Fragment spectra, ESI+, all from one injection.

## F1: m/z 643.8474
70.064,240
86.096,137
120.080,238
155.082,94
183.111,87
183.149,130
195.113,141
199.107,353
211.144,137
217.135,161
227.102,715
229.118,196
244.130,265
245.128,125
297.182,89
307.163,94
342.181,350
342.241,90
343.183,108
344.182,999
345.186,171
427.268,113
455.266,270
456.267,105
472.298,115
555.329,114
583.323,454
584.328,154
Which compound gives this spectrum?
Low-mass fragments fit 120.080 C8H10N+, 86.096 C5H12N+, 70.064 C4H8N+. Often a marker: 120.080 (phenylalanine immonium), 70.064 (proline immonium); isomers are possible. tR 3.7 min.

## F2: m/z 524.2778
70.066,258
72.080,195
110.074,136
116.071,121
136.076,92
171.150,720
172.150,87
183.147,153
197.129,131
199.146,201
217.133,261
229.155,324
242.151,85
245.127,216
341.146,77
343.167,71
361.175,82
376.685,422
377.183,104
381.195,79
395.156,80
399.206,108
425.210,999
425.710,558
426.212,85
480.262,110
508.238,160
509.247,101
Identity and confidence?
Low-mass fragments fit 116.071 C5H10NO2+, 72.080 C4H10N+, 70.066 C4H8N+. Often a marker: 70.066 (proline immonium); isomers are possible. tR 3.6 min.

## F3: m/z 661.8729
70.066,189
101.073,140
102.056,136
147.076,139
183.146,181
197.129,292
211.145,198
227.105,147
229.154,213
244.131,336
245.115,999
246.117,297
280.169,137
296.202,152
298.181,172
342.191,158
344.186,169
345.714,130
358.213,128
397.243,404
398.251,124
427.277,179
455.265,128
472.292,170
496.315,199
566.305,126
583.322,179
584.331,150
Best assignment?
Low-mass fragments fit 102.056 C4H8NO2+, 70.066 C4H8N+. Often a marker: 70.066 (proline immonium); isomers are possible. tR 3.9 min.

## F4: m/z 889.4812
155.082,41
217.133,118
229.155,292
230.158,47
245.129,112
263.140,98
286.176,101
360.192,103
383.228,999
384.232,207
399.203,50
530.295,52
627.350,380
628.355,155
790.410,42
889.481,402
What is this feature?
Tentatively CCC(C)C(NC(=O)C1CCCN1C(=O)CNC(=O)C1CCCN1C(=O)C(Cc1ccccc1)NC(=O)C1CCCN1C(=O)C(Cc1ccc(O)cc1)NC(=O)C(N)C(C)C)C(=O)O or a related isomer (C46H64N8O10, [M+H]+). Likely class: Carboxylic acids and derivatives. Confidence 0.51. tR 3.7 min.
Structure candidates for C46H64N8O10 [M+H]+, most likely first: CCC(C)C(NC(=O)C1CCCN1C(=O)CNC(=O)C1CCCN1C(=O)C(Cc1ccccc1)NC(=O)C1CCCN1C(=O)C(Cc1ccc(O)cc1)NC(=O)C(N)C(C)C)C(=O)O (0.38) | other (0.62)
Assigned peaks: 889.481: precursor | 790.410: C41H56N7O9+ | 263.140: C14H19N2O3+ | 245.129: C14H17N2O2+ | 229.155: C11H21N2O3+ | 217.133: C13H17N2O+ | 155.082: C7H11N2O2+

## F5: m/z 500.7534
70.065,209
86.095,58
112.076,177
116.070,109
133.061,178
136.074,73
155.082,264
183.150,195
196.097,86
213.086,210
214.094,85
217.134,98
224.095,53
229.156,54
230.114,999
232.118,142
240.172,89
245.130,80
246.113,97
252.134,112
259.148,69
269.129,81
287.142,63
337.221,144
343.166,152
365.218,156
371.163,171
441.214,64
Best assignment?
Low-mass fragments fit 116.070 C5H10NO2+, 112.076 C6H10NO+, 86.095 C5H12N+, 70.065 C4H8N+. Often a marker: 70.065 (proline immonium); isomers are possible. tR 3.6 min.

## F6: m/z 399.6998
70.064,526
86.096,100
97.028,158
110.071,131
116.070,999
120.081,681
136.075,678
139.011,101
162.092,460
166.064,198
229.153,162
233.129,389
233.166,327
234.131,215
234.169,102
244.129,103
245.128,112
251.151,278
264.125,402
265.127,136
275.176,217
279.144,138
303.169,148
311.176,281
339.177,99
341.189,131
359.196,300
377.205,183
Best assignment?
Low-mass fragments fit 120.081 C8H10N+, 116.070 C5H10NO2+, 86.096 C5H12N+, 70.064 C4H8N+. Often a marker: 120.081 (phenylalanine immonium), 70.064 (proline immonium); isomers are possible. tR 4.1 min.

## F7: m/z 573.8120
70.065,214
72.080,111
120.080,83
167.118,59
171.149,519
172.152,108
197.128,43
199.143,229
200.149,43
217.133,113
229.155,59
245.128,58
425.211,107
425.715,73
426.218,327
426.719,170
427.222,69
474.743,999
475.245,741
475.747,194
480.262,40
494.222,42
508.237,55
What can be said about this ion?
Low-mass fragments fit 72.080 C4H10N+, 70.065 C4H8N+. Often a marker: 70.065 (proline immonium); isomers are possible. tR 3.8 min.

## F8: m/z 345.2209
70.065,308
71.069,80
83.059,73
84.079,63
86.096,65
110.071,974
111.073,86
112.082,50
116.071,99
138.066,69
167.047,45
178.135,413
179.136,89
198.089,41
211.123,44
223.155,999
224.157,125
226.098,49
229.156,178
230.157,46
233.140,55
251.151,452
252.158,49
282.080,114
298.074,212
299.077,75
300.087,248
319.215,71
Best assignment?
Probably not a sample metabolite as such: magnesium adduct ion, MgC13H34N2O5Na+. Confidence 0.51. tR 3.8 min.

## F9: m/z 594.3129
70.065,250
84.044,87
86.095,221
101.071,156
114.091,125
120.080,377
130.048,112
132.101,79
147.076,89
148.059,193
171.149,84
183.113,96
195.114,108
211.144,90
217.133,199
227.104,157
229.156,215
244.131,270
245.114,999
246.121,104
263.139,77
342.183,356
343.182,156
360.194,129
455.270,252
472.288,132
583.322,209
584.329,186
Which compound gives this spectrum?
Low-mass fragments fit 120.080 C8H10N+, 101.071 C4H9N2O+, 86.095 C5H12N+, 70.065 C4H8N+. Often a marker: 120.080 (phenylalanine immonium), 86.095 (leucine or isoleucine immonium), 70.065 (proline immonium); isomers are possible. tR 4.0 min.

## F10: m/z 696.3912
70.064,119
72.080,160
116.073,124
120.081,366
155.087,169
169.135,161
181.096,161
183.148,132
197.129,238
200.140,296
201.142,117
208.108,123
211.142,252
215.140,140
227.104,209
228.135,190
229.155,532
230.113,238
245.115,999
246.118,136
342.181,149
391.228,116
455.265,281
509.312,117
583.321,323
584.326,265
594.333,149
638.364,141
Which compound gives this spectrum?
Ion formula probably C32H54N7O10+. Confidence 0.56. tR 4.0 min.
Structure candidates for C32H53N7O10 [M+H]+, most likely first: CC(C)CC(NC(=O)C1CCCN1C(=O)C(NC(=O)C1CCCN1C(=O)C(CCC(=O)O)NC(=O)C(C)NC(=O)C(C)N)C(C)C)C(=O)O (0.08) | CC(C)CC(NC(=O)C(NC(N)=O)C(C)C)C(=O)N1CCCC1C(=O)NC(C(=O)N1CCCC1C(=O)NC(CCC(=O)O)C(=O)O)C(C)C (in silico) (0.06) | other (0.86)
Assigned peaks: 594.333: C30H48N3O9+ | 584.326: C27H46N5O9+ | 391.228: C15H31N6O6+ | 342.181: C19H24N3O3+ | 229.155: C11H21N2O3+ | 228.135: C10H18N3O3+ | 227.104: C11H11N6+ | 215.140: C10H19N2O3+ | 208.108: C10H14N3O2+ | 200.140: C9H18N3O2+ | 197.129: C10H17N2O2+ | 181.096: C9H13N2O2+ | 120.081: C8H10N+ | 72.080: C4H10N+

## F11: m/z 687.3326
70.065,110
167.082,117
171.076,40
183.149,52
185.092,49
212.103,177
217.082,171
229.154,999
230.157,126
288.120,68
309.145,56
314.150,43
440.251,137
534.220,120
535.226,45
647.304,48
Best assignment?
Low-mass fragments fit 70.065 C4H8N+. Tentative formulas, best first: C32H51N2O14+, score 0.08. tR 3.7 min.

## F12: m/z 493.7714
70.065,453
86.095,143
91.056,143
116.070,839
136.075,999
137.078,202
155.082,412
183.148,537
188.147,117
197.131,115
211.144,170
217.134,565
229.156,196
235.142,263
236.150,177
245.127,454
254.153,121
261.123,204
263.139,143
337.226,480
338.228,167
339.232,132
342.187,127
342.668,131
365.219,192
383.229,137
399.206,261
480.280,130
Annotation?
Low-mass fragments fit 116.070 C5H10NO2+, 86.095 C5H12N+, 70.065 C4H8N+. Often a marker: 70.065 (proline immonium); isomers are possible. tR 3.8 min.

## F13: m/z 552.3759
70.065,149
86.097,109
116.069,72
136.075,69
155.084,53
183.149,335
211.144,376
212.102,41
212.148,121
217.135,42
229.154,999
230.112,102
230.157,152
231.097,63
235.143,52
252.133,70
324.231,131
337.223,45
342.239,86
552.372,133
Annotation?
Ion C28H50N5O6+, likely [M+H]+ of C28H49N5O6; structure open. Confidence 0.87. tR 3.7 min.
Structure candidates for C28H49N5O6 [M+H]+, most likely first: CC(C)CC(N)C(=O)N1CCCC1C(=O)NC(CC(C)C)C(=O)N1CCCC1C(=O)NC(CC(C)C)C(=O)O (0.11) | CCC(C)C(N)C(=O)N1CCCC1C(=O)NC(C(=O)N1CCCC1C(=O)NC(C(=O)O)C(C)CC)C(C)CC (in silico) (0.04) | other (0.85)
Assigned peaks: 552.372: precursor | 342.239: C17H32N3O4+ | 337.223: C17H29N4O3+ | 252.133: C12H18N3O3+ | 231.097: C9H15N2O5+ | 230.112: C9H16N3O4+ | 229.154: C11H21N2O3+ | 217.135: C13H17N2O+ | 212.102: C9H14N3O3+ | 211.144: C11H19N2O2+ | 183.149: C10H19N2O+ | 136.075: C8H10NO+ | 86.097: C5H12N+ | 70.065: C4H8N+

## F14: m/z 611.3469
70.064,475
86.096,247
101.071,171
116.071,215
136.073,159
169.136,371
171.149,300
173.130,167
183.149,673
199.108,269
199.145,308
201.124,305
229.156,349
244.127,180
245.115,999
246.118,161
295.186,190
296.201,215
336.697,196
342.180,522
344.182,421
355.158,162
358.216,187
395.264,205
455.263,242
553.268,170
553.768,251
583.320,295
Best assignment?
Low-mass fragments fit 116.071 C5H10NO2+, 101.071 C4H9N2O+, 86.096 C5H12N+, 70.064 C4H8N+. Often a marker: 86.096 (leucine or isoleucine immonium), 70.064 (proline immonium); isomers are possible. tR 3.9 min.

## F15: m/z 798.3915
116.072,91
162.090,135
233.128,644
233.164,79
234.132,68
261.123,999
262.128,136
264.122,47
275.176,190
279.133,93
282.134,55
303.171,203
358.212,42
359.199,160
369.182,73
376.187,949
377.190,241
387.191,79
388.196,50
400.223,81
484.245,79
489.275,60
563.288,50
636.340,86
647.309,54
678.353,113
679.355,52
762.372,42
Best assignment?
Ion C40H56N5O12+, likely [M+H]+ of C40H55N5O12; structure open. Confidence 0.85. tR 4.1 min.
Structure candidates for C40H55N5O12 [M+H]+, most likely first: CC(C)CC(NC(=O)C(Cc1ccccc1)NCC(=O)C(O)C(O)C(O)CO)C(=O)N1CCCC1C(=O)NC(Cc1ccc(O)cc1)C(=O)N1CCCC1C(=O)O (in silico) (0.11) | other (0.89)
Assigned peaks: 762.372: C40H52N5O10+ | 636.340: C34H46N5O7+ | 400.223: C22H30N3O4+ | 387.191: C21H27N2O5+ | 376.187: C19H26N3O5+ | 358.212: C20H28N3O3+ | 303.171: C17H23N2O3+ | 279.133: C14H19N2O4+ | 275.176: C16H23N2O2+ | 261.123: C14H17N2O3+ | 233.164: C14H21N2O+ | 233.128: C13H17N2O2+ | 162.090: C10H12NO+

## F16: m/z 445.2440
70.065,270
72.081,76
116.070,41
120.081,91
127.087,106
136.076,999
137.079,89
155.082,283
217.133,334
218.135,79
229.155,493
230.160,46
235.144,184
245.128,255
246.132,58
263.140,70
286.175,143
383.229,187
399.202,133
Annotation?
Mass differences fit C2H6O to 399.202. Low-mass fragments fit 120.081 C8H10N+, 72.081 C4H10N+, 70.065 C4H8N+. Often a marker: 70.065 (proline immonium); isomers are possible. Tentative formulas, best first: C23H33N4O5+, score 0.09. tR 3.8 min.

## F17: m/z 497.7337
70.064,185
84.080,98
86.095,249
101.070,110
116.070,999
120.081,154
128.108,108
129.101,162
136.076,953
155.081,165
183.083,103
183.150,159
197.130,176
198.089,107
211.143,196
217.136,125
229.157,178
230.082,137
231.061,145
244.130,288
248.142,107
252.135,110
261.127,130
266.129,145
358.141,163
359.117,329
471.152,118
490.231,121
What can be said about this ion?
Low-mass fragments fit 128.108 C7H14NO+, 120.081 C8H10N+, 116.070 C5H10NO2+, 101.070 C4H9N2O+, 86.095 C5H12N+, 84.080 C5H10N+, 70.064 C4H8N+. Often a marker: 120.081 (phenylalanine immonium), 86.095 (leucine or isoleucine immonium), 70.064 (proline immonium); isomers are possible. tR 3.7 min.

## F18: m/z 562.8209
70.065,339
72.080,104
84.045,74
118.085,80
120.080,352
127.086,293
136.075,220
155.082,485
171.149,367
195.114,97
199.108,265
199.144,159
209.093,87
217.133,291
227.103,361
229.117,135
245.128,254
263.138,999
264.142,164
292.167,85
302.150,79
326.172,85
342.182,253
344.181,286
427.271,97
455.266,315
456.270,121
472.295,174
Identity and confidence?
Low-mass fragments fit 118.085 C5H12NO2+, 84.045 C4H6NO+, 72.080 C4H10N+, 70.065 C4H8N+. Often a marker: 70.065 (proline immonium); isomers are possible. tR 3.6 min.

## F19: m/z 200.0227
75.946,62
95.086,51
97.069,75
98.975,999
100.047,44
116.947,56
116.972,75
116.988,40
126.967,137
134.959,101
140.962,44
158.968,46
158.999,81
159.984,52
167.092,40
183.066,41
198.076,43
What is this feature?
Reads as inorganic or metal-containing ion. Confidence 0.80. tR 4.0 min.

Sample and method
Mass spectrometer: impact
Setting: static 24-well plate, 37 C
Run type: medium control
Medium: LB
Time: 72 h
Dataset: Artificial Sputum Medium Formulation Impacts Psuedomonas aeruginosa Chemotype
Tags: artificial sputum medium, ASM, Biofilm
